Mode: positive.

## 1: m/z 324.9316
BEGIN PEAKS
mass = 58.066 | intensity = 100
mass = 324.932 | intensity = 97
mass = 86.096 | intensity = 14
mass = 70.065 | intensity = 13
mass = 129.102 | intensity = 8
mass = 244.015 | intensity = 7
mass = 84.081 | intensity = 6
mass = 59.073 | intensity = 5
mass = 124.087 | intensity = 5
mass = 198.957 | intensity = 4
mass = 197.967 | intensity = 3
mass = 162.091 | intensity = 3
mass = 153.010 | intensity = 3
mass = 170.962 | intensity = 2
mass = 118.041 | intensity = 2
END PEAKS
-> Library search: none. No confident formula. By mass alone: 86.096 C5H12N+, 84.081 C5H10N+, 70.065 C4H8N+, 58.066 C3H8N+. It comes off at 2.6 min.

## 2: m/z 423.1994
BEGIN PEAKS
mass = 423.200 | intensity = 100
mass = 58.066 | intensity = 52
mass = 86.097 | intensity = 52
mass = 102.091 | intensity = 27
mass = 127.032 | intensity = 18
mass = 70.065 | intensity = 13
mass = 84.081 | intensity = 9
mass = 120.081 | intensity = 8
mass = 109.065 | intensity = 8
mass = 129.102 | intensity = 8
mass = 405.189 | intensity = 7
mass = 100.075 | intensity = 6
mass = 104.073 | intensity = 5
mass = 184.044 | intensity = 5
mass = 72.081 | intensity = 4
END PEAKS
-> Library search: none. No confident formula. Mass differences fit H2O to 405.189. By mass alone: 129.102 C6H13N2O+, 120.081 C8H10N+, 109.065 C7H9O+, 102.091 C5H12NO+, 86.097 C5H12N+, 84.081 C5H10N+, 72.081 C4H10N+, 70.065 C4H8N+, 58.066 C3H8N+. Commonly read as 120.081 (phenylalanine immonium), 86.097 (leucine or isoleucine immonium), 84.081 (lysine or pipecolate immonium), though other structures fit. It comes off at 2.7 min.

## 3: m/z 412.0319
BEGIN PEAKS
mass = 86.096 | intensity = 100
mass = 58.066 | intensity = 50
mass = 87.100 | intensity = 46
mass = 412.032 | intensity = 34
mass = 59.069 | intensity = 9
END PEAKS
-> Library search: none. No confident formula. By mass alone: 86.096 C5H12N+, 58.066 C3H8N+. Commonly read as 86.096 (leucine or isoleucine immonium), though other structures fit. It comes off at 2.6 min.

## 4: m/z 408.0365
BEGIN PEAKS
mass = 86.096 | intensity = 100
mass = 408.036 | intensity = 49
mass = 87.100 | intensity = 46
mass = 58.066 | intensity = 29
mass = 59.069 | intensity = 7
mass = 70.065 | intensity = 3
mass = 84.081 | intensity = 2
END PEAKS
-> C15H25Br2N2O+; most likely C15H24Br2N2O as [M+H]+. No structure assigned. The selected precursor is its M+1 isotope peak. It comes off at 2.5 min.

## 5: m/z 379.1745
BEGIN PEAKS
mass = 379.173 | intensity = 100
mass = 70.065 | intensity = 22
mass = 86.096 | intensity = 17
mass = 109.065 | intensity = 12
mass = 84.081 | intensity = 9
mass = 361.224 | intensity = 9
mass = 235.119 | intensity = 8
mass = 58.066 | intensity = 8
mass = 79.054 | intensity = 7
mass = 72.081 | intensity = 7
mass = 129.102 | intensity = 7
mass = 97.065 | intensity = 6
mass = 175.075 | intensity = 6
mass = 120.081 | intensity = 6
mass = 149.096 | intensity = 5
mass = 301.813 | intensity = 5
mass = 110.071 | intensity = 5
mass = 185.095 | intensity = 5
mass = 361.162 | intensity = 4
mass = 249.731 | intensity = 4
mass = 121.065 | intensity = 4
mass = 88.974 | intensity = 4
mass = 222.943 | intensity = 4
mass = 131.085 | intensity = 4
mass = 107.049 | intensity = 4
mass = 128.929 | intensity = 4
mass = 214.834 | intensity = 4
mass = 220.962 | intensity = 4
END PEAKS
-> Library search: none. No confident formula. By mass alone: 131.085 C10H11+, 129.102 C6H13N2O+, 121.065 C8H9O+, 120.081 C8H10N+, 109.065 C7H9O+, 107.049 C7H7O+, 97.065 C6H9O+, 86.096 C5H12N+, 84.081 C5H10N+, 79.054 C6H7+, 72.081 C4H10N+, 70.065 C4H8N+, 58.066 C3H8N+. Commonly read as 120.081 (phenylalanine immonium), 86.096 (leucine or isoleucine immonium), 84.081 (lysine or pipecolate immonium), though other structures fit. It comes off at 2.7 min.

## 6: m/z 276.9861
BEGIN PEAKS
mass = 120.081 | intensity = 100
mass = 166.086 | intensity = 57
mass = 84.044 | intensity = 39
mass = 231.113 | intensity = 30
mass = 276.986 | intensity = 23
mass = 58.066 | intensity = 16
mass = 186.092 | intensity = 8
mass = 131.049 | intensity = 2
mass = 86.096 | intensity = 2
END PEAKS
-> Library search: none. No confident formula. By mass alone: 58.066 C3H8N+. It comes off at 2.6 min.

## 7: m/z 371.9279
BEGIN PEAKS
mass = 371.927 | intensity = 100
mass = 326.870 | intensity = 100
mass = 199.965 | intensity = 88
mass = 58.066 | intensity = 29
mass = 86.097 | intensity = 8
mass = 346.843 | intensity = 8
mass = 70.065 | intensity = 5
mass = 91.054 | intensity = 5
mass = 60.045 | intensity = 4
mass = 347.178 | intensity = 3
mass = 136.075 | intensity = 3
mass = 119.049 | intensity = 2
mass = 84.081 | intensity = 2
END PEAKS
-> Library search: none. No confident formula. Mass differences fit C2H7N to 326.870. By mass alone: 86.097 C5H12N+, 58.066 C3H8N+. It comes off at 2.6 min.

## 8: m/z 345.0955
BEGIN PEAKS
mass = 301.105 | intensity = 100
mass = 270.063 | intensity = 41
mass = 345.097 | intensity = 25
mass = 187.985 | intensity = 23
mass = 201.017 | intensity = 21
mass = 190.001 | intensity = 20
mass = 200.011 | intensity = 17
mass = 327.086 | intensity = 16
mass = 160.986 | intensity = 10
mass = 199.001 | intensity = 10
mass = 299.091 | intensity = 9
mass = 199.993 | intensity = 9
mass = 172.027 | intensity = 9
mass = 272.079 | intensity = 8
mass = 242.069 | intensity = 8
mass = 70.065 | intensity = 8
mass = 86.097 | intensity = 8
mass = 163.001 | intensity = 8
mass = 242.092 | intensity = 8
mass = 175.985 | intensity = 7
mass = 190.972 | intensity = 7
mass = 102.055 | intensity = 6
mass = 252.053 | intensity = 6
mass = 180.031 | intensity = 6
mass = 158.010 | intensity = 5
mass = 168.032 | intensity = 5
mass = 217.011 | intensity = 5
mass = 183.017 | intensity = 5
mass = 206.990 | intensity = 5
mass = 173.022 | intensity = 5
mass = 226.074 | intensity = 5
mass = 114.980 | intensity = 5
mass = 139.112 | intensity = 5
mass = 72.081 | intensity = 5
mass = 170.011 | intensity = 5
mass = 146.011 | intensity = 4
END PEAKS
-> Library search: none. No confident formula. Mass differences fit H2O to 327.086, CO2 to 301.105, C2H5NO2 to 270.063. By mass alone: 102.055 C4H8NO2+, 86.097 C5H12N+, 70.065 C4H8N+. It comes off at 2.6 min.

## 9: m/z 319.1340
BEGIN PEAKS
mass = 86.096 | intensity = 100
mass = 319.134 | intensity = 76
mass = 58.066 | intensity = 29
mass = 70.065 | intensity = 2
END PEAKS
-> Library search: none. No confident formula. By mass alone: 86.096 C5H12N+, 58.066 C3H8N+. Commonly read as 86.096 (leucine or isoleucine immonium), though other structures fit. It comes off at 2.6 min.

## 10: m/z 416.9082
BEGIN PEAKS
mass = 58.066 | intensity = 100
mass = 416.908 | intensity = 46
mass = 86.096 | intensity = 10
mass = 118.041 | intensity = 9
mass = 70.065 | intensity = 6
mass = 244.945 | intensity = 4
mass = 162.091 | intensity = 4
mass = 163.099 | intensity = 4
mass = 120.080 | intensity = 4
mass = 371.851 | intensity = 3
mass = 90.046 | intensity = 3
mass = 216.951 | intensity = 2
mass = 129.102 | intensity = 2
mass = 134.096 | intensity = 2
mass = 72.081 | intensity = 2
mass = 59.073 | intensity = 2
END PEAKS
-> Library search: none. No confident formula. By mass alone: 86.096 C5H12N+, 70.065 C4H8N+, 58.066 C3H8N+. It comes off at 2.6 min.

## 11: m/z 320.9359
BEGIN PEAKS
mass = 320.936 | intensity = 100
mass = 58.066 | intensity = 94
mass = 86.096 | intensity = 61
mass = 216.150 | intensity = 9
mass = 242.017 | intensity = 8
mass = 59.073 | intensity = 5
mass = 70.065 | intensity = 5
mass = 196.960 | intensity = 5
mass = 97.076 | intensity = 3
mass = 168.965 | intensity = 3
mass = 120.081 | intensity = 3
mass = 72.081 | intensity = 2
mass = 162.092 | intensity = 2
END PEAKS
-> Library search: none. No confident formula. By mass alone: 86.096 C5H12N+, 70.065 C4H8N+, 58.066 C3H8N+. Commonly read as 86.096 (leucine or isoleucine immonium), though other structures fit. It comes off at 2.6 min.

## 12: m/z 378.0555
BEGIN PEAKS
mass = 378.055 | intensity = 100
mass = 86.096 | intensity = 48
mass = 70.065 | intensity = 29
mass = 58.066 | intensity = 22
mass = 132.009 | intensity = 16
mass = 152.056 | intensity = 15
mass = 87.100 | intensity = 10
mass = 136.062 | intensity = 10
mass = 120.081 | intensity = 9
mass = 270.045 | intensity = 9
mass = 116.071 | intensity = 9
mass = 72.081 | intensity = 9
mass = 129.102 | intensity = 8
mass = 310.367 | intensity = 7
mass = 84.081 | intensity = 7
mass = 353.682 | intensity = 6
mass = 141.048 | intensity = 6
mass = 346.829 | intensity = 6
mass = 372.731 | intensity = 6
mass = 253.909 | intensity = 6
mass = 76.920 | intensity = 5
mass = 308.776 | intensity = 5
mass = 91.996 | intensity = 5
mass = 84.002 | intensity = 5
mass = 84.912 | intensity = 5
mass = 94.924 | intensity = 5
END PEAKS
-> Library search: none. No confident formula. By mass alone: 136.062 C5H6N5+, 129.102 C6H13N2O+, 120.081 C8H10N+, 116.071 C5H10NO2+, 86.096 C5H12N+, 84.081 C5H10N+, 72.081 C4H10N+, 70.065 C4H8N+, 58.066 C3H8N+. Commonly read as 136.062 (protonated adenine), 120.081 (phenylalanine immonium), 86.096 (leucine or isoleucine immonium), though other structures fit. It comes off at 2.6 min.

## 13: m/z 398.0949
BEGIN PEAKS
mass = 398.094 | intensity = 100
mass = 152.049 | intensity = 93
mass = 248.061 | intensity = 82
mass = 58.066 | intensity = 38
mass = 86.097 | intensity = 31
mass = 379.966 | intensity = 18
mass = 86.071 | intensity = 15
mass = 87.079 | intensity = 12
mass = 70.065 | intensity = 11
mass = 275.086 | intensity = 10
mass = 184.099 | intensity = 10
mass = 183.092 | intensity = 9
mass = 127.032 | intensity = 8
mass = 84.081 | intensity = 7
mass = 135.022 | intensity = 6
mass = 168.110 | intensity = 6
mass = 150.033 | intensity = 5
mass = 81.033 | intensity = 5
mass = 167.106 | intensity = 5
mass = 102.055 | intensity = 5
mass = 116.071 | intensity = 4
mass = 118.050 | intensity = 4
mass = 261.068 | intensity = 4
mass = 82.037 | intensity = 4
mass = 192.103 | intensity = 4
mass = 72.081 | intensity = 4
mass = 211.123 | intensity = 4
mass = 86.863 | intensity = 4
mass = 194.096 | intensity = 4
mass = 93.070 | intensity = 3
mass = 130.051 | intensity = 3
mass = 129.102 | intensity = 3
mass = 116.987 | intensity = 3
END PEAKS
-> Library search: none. Ranked ion formulas (unconfirmed): C15H20N5O4S2+, score 0.20. By mass alone: 102.055 C4H8NO2+, 86.097 C5H12N+, 86.071 C3H8N3+, 84.081 C5H10N+, 81.033 C5H5O+, 70.065 C4H8N+, 58.066 C3H8N+. Commonly read as 86.097 (leucine or isoleucine immonium), though other structures fit. It comes off at 2.7 min.

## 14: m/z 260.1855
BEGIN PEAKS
mass = 58.066 | intensity = 100 | label = C3H8N+
mass = 85.028 | intensity = 27 | label = C4H5O2+
mass = 260.184 | intensity = 8 | label = precursor
mass = 250.998 | intensity = 7
mass = 136.062 | intensity = 6
mass = 201.112 | intensity = 5 | label = C10H17O4+ (C3H9N lost)
mass = 84.081 | intensity = 4 | label = C5H10N+
mass = 59.069 | intensity = 3
mass = 86.097 | intensity = 3
mass = 141.048 | intensity = 3
mass = 60.081 | intensity = 2
END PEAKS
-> Ion formula probably C13H26NO4+. It comes off at 2.7 min.

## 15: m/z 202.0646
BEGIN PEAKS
mass = 202.065 | intensity = 100 | label = precursor
mass = 128.040 | intensity = 66
mass = 141.048 | intensity = 66 | label = C6H9N2S+ (CH3NO2 lost)
mass = 185.038 | intensity = 46 | label = C7H9N2O2S+ (NH3 lost)
mass = 182.045 | intensity = 42
mass = 174.055 | intensity = 29
mass = 156.059 | intensity = 22 | label = C6H10N3S+ (CH2O2 lost)
mass = 58.066 | intensity = 14 | label = C3H8N+
mass = 139.032 | intensity = 9 | label = C6H7N2S+ (CH5NO2 lost)
mass = 156.044 | intensity = 8
mass = 157.043 | intensity = 5 | label = C6H9N2OS+ (CH3NO lost)
mass = 129.048 | intensity = 5 | label = C5H9N2S+ (C2H3NO2 lost)
mass = 114.037 | intensity = 5 | label = C5H8NS+ (C2H4N2O2 lost)
mass = 167.027 | intensity = 5 | label = C7H7N2OS+ (H2O + NH3 lost)
mass = 127.032 | intensity = 4 | label = C5H7N2S+ (C2H5NO2 lost)
mass = 188.037 | intensity = 4
mass = 59.061 | intensity = 3 | label = C2H7N2+
mass = 123.079 | intensity = 3
mass = 95.060 | intensity = 3 | label = C5H7N2+
mass = 100.021 | intensity = 3
mass = 82.053 | intensity = 2
mass = 188.001 | intensity = 2
mass = 146.060 | intensity = 2
mass = 145.051 | intensity = 2
mass = 86.097 | intensity = 2
mass = 96.068 | intensity = 2
mass = 156.138 | intensity = 2
mass = 115.032 | intensity = 2
mass = 160.075 | intensity = 2
END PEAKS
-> Tentatively Ovothiol A, Cn1cnc(S)c1CC(N)C(=O)O (C7H11N3O2S, [M+H]+). It comes off at 2.6 min.
Candidates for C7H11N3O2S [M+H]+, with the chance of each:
- Ovothiol A, Cn1cnc(S)c1CC(N)C(=O)O, p=0.51
- Cn1cnc(CC(N)C(=O)O)c1S, p=0.09
- Cn1c(CC(N)C(=O)O)c[nH]c1=S, p=0.05
- none of these, p=0.35

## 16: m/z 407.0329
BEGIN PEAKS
mass = 86.096 | intensity = 100 | label = C5H12N+
mass = 407.032 | intensity = 33 | label = precursor
mass = 58.066 | intensity = 28 | label = C3H8N+
END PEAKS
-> C15H25Br2N2O+; most likely C15H24Br2N2O as [M+H]+. No structure assigned. It comes off at 2.6 min.
Candidates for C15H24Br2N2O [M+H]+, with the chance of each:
- Aplysamine-1, CN(C)CCCOc1c(Br)cc(CCN(C)C)cc1Br, p=0.46
- CNCCCc1cc(Br)c(OCCCN(C)C)c(Br)c1 (in silico), p=0.03
- none of these, p=0.51

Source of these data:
Source given for the study: environmental samples
Instrument: Q Exactive
Preparation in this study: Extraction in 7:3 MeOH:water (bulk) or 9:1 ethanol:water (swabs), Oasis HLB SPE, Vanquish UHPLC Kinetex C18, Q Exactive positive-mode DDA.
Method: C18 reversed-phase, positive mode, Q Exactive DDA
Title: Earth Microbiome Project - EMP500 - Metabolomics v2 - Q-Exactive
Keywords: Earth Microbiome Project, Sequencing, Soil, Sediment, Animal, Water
